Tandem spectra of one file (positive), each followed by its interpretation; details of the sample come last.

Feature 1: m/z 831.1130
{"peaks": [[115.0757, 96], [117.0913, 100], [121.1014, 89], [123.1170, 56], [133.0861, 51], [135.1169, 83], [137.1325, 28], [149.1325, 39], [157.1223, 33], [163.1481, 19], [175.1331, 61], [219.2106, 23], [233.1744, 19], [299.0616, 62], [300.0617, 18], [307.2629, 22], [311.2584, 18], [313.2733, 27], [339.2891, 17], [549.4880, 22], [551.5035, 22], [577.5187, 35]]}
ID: By mass alone: 149.1325 C11H17+, 137.1325 C10H17+, 135.1169 C10H15+, 123.1170 C9H15+, 121.1014 C9H13+, 117.0913 C6H13O2+, 115.0757 C6H11O2+. No formula scored well. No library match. RT = 36.1 min

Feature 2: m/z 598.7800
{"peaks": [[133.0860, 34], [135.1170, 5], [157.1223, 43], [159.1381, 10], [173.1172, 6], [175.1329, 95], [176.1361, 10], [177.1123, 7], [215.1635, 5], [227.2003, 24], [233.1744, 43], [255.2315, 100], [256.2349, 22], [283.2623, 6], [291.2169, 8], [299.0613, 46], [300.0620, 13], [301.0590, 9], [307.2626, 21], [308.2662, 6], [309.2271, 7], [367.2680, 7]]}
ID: By mass alone: 135.1170 C10H15+. No formula scored well. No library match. RT = 36.1 min

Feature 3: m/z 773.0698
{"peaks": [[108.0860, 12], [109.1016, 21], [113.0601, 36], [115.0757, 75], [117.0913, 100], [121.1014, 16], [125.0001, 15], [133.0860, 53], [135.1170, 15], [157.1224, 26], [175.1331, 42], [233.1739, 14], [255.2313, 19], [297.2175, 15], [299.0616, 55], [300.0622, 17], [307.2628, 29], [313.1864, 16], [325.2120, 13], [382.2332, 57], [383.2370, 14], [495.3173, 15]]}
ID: By mass alone: 135.1170 C10H15+, 121.1014 C9H13+, 117.0913 C6H13O2+, 115.0757 C6H11O2+, 113.0601 C6H9O2+, 109.1016 C8H13+. No formula scored well. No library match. RT = 36.1 min

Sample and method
Organism or sample type: Theonella swinhoei
Mass spectrometer: Q Exactive
Preparation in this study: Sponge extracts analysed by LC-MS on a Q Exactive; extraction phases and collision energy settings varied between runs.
Dataset: Theonella swinhoei (white chemotype)
MassIVE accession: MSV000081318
